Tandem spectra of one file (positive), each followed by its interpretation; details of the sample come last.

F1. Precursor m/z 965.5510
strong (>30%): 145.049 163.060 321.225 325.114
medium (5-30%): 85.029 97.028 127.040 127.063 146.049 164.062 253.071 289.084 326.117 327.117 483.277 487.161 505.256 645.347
Likely formula C22H42O11 ([2M+H]+, ion C44H85O22+). This ion alone may not settle the call. (p = 0.72). It comes off at 4.4 min.
Assigned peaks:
  487.161 = C25H27O10+
  325.114 = C12H21O10+
  321.225 = C16H33O6+
  289.084 = C19H13O3+
  253.071 = C12H13O6+
  163.060 = C6H11O5+
  145.049 = C6H9O4+
  97.028 = C5H5O2+
  85.029 = C4H5O2+

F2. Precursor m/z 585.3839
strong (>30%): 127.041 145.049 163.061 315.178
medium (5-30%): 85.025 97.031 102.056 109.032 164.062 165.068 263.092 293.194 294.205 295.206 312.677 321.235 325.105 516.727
Ion formula probably C28H57O12+. This ion alone may not settle the call. (p = 0.53). It comes off at 4.2 min.
Assigned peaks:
  315.178 = C16H27O6+
  295.206 = C21H27O+
  293.194 = C14H29O6+
  263.092 = C14H15O5+
  163.061 = C6H11O5+
  145.049 = C6H9O4+

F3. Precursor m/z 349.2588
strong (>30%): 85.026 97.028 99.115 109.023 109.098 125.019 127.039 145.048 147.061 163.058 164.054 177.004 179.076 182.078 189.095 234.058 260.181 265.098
Ion formula probably C18H37O6+. Much of the strong signal is not assigned to this ion. It comes off at 4.7 min.

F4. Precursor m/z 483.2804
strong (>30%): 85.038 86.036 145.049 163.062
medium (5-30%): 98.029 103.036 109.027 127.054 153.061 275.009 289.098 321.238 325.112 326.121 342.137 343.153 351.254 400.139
The ion is C22H43O11+. This scan alone may not settle the call. Much of the strong signal is not assigned to this ion. It comes off at 4.2 min.

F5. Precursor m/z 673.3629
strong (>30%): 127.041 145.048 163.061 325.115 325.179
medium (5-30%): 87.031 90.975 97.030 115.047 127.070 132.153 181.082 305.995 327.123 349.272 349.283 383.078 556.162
Ion formula probably C30H57O16+. This scan alone may not settle the call. Much of the strong signal is not assigned to this ion. It comes off at 4.5 min.

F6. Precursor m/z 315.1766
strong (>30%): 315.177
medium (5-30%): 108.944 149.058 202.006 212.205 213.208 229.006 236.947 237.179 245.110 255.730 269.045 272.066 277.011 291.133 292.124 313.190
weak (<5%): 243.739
Ion formula probably C14H28NaO6+. This ion alone may not settle the call. It comes off at 4.2 min.

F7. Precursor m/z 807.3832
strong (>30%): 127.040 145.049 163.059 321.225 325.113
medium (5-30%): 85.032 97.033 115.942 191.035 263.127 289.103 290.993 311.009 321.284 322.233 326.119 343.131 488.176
Ion formula probably C34H63O21+. (p = 0.58). It comes off at 4.1 min.
Possible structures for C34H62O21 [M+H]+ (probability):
  0.44 CCCCCCCCCCOC1OC(CO)C(OC2OC(CO)C(OC3OC(CO)C(OC4OC(CO)C(O)C(O)C4O)C(O)C3O)C(O)C2O)C(O)C1O
  0.56 something else
Assigned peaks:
  343.131 = C23H19O3+
  325.113 = C12H21O10+
  321.225 = C16H33O6+
  311.009 = C5H11O15+
  289.103 = C23H13+
  263.127 = C15H19O4+
  191.035 = C10H7O4+
  163.059 = C6H11O5+
  145.049 = C6H9O4+
  127.040 = C6H7O3+

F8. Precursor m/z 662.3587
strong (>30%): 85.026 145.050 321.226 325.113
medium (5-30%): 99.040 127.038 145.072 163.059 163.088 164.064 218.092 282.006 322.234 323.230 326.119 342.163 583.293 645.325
Ion formula probably C28H56NO16+. (p = 0.59). It comes off at 4.2 min.
Possible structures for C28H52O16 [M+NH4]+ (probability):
  0.14 CCCCCCCCCCOC1OC(CO)C(OC2OC(CO)C(OC3OC(CO)C(O)C(O)C3O)C(O)C2O)C(O)C1O
  0.10 CC(C)CCCC(C)CCOC1OC(CO)C(OC2OC(CO)C(OC3OC(CO)C(O)C(O)C3O)C(O)C2O)C(O)C1O
  0.08 CCCCCCCCCCOC1OC(CO)C(O)C(OC2OC(CO)C(O)C(OC3OC(CO)C(O)C(O)C3O)C2O)C1O
  0.68 something else
Assigned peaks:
  583.293 = C26H47O14+ (C2H9NO2 lost)
  325.113 = C12H21O10+
  321.226 = C16H33O6+
  163.059 = C6H11O5+
  145.050 = C6H9O4+
  127.038 = C6H7O3+

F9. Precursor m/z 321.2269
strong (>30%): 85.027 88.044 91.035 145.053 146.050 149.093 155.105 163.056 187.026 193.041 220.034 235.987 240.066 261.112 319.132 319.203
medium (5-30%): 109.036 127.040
Ion formula probably C16H33O6+. This scan alone may not settle the call. Much of the strong signal is not assigned to this ion. It comes off at 4.3 min.

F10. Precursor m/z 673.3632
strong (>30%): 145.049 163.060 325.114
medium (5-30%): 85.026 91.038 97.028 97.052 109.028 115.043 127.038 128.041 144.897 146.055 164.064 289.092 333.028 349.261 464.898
Ion formula probably C30H57O16+. (p = 0.60). It comes off at 4.6 min.
Possible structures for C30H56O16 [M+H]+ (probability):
  0.10 CCCCCCCCCCCCOC1OC(CO)C(OC2OC(CO)C(OC3OC(CO)C(O)C(O)C3O)C(O)C2O)C(O)C1O
  0.03 CCCCCCCCCCCCC(=O)C(O)C(O)C(O)C(O)COC1OC(COC2OC(CO)C(O)C(O)C2O)C(O)C(O)C1O
  0.03 CCCCCCCCCCCCOC1OC(CO)C(O)C(OC2OC(CO)C(O)C(OC3OC(CO)C(O)C(O)C3O)C2O)C1O
  0.03 CCCCCCCCCCCCOC1C(OCC(O)C(O)C(O)C(O)C=O)OC(COC2OC(CO)C(O)C(O)C2O)C(O)C1O
  0.81 something else
Assigned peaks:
  349.261 = C18H37O6+
  333.028 = C8H13O14+
  325.114 = C12H21O10+
  289.092 = C12H17O8+
  163.060 = C6H11O5+
  145.049 = C6H9O4+
  127.038 = C6H7O3+
  109.028 = C6H5O2+
  97.028 = C5H5O2+
  91.038 = C3H7O3+

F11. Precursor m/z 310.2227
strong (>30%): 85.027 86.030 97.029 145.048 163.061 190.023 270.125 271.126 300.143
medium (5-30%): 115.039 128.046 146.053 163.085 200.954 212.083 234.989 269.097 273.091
Ion formula probably C14H32NO6+. This ion alone may not settle the call. Much of the strong signal is not assigned to this ion. It comes off at 4.3 min.

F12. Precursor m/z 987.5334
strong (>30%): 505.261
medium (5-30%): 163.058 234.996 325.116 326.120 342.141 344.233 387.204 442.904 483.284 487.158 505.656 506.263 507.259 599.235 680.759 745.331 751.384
Likely formula C22H42O11 ([2M+Na]+, ion C44H84NaO22+). Class: Fatty Acyls. This ion alone may not settle the call. (p = 0.90). It comes off at 4.3 min.
Assigned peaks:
  745.331 = C28H57O22+
  599.235 = C21H43O19+
  387.204 = C19H31O8+

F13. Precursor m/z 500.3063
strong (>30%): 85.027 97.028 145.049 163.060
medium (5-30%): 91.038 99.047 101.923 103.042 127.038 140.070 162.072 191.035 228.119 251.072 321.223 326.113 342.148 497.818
Ion formula probably C22H46NO11+. (p = 0.58). It comes off at 4.3 min.
Possible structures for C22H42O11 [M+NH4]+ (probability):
  0.29 decyl beta-maltopyranoside, CCCCCCCCCCOC1OC(CO)C(OC2OC(CO)C(O)C(O)C2O)C(O)C1O
  0.05 CCCCCCCCCCOC1C(O)C(CO)OC(OC2C(CO)OC(O)C(O)C2O)C1O
  0.05 CCCCCCCCCCOC1OC(CO)C(O)C(O)C1OC1OC(CO)C(O)C(O)C1O
  0.61 something else
Assigned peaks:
  191.035 = C10H7O4+
  163.060 = C6H11O5+
  145.049 = C6H9O4+
  127.038 = C6H7O3+
  97.028 = C5H5O2+
  91.038 = C3H7O3+
  85.027 = C4H5O2+

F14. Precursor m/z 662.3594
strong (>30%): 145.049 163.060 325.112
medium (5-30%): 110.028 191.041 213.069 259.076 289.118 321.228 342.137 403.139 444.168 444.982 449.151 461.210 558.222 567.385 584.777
Ion formula probably C28H56NO16+. (p = 0.60). It comes off at 4.4 min.
Assigned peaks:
  449.151 = C15H29O15+
  444.168 = C16H30NO13+
  342.137 = C12H24NO10+
  325.112 = C12H21O10+
  321.228 = C16H33O6+
  259.076 = C18H11O2+
  213.069 = C17H9+
  163.060 = C6H11O5+
  145.049 = C6H9O4+

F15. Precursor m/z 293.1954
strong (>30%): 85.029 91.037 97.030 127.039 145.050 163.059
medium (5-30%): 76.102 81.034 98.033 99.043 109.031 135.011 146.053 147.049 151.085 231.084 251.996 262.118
The ion is C14H29O6+. This scan alone may not settle the call. (p = 0.94). It comes off at 4.3 min.
Assigned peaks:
  163.059 = C6H11O5+
  145.050 = C6H9O4+
  127.039 = C6H7O3+
  99.043 = C5H7O2+
  97.030 = C5H5O2+
  85.029 = C4H5O2+
  81.034 = C5H5O+

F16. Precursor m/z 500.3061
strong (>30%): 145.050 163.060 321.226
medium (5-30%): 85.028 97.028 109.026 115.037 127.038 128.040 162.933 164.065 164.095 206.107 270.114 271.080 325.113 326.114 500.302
Likely formula C22H42O11 ([M+NH4]+, ion C22H46NO11+). (p = 0.75). It comes off at 4.3 min.
Possible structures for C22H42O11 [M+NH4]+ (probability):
  0.29 decyl beta-maltopyranoside, CCCCCCCCCCOC1OC(CO)C(OC2OC(CO)C(O)C(O)C2O)C(O)C1O
  0.07 CCCCCCCCCCOC1OC(CO)C(O)C(O)C1OC1OC(CO)C(O)C(O)C1O
  0.07 CCCCCCCCCCOC1C(O)C(CO)OC(OC2C(CO)OC(O)C(O)C2O)C1O
  0.04 CC(C)CCCC(C)CCOC1OC(CO)C(OC2OC(CO)C(O)C(O)C2O)C(O)C1O
  0.03 CCCCCCCCCCOC1OC(COC2OC(CO)C(O)C(O)C2O)C(O)C(O)C1O (in silico)
  0.50 something else
Assigned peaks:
  500.302 = C22H46NO11+ precursor
  321.226 = C16H33O6+
  271.080 = C12H15O7+
  270.114 = C16H16NO3+
  163.060 = C6H11O5+
  145.050 = C6H9O4+
  127.038 = C6H7O3+
  97.028 = C5H5O2+
  85.028 = C4H5O2+

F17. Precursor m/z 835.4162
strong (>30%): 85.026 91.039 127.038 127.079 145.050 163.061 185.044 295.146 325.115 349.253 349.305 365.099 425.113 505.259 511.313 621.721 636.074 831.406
Neutral losses: C12H20O10 to 511.313. By mass alone: 91.039 C3H7O3+. It comes off at 4.3 min.

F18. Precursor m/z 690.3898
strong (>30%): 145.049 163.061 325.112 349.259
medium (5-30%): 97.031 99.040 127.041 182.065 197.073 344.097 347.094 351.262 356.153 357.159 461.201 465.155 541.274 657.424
Ion formula probably C30H60NO16+. This ion alone may not settle the call. (p = 0.69). It comes off at 4.6 min.
Assigned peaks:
  356.153 = C13H26NO10+
  349.259 = C18H37O6+
  344.097 = C14H18NO9+
  325.112 = C12H21O10+
  182.065 = C5H12NO6+
  163.061 = C6H11O5+
  145.049 = C6H9O4+

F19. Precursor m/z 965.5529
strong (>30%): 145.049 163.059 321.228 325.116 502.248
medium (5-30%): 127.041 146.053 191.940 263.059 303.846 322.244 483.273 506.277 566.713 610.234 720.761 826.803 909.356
Ion formula probably C44H85O22+. This ion alone may not settle the call. It comes off at 4.5 min.

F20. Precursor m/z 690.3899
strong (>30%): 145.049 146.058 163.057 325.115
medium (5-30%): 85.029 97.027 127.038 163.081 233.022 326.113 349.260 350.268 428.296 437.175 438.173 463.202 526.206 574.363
Ion formula probably C30H60NO16+. This ion alone may not settle the call. (p = 0.68). It comes off at 4.6 min.
Assigned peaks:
  463.202 = C17H35O14+
  350.268 = C21H36NO3+
  325.115 = C12H21O10+
  145.049 = C6H9O4+
  127.038 = C6H7O3+
  97.027 = C5H5O2+
  85.029 = C4H5O2+

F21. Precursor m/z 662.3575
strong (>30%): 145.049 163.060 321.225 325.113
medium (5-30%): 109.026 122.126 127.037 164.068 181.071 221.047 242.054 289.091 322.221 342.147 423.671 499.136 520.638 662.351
Ion formula probably C28H56NO16+. (p = 0.58). It comes off at 4.1 min.
Assigned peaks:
  662.351 = C28H56NO16+ precursor
  342.147 = C23H20NO2+
  325.113 = C12H21O10+
  322.221 = C15H32NO6+
  321.225 = C16H33O6+
  289.091 = C12H17O8+
  181.071 = C6H13O6+
  163.060 = C6H11O5+
  145.049 = C6H9O4+

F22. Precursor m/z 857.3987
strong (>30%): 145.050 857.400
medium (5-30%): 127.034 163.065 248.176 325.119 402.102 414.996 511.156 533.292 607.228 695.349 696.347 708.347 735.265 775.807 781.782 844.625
Neutral losses: C6H10O5 to 695.349, C12H20O10 to 533.292. It comes off at 4.4 min.

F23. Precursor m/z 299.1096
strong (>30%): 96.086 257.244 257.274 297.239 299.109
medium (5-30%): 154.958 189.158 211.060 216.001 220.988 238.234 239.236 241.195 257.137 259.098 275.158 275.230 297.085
The ion is C12H20NaO7+. This ion alone may not settle the call. Much of the strong signal is not assigned to this ion. It comes off at 4.1 min.

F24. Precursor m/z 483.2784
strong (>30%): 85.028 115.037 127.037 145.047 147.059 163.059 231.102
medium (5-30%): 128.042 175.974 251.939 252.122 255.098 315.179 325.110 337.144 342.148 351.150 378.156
The ion is C22H43O11+. This scan alone may not settle the call. Much of the strong signal is not assigned to this ion. It comes off at 4.2 min.

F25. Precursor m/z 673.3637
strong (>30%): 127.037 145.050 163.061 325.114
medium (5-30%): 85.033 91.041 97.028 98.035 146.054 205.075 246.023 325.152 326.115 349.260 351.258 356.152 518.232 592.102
Ion formula probably C30H57O16+. (p = 0.80). It comes off at 4.5 min.
Possible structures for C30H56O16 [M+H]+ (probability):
  0.06 CCCCCCCCCCCCOC1OC(CO)C(OC2OC(CO)C(OC3OC(CO)C(O)C(O)C3O)C(O)C2O)C(O)C1O
  0.05 CCCCCCCCCCCCC(=O)C(O)C(O)C(O)C(O)COC1OC(COC2OC(CO)C(O)C(O)C2O)C(O)C(O)C1O
  0.89 something else
Assigned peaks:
  349.260 = C18H37O6+
  325.152 = C13H25O9+
  325.114 = C12H21O10+
  163.061 = C6H11O5+
  145.050 = C6H9O4+
  97.028 = C5H5O2+

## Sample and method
Source given for the study: Homo sapiens
Mass spectrometer: maXis
Material: personal beauty product
Method: UPLC-Q-TOF maXis positive mode
Data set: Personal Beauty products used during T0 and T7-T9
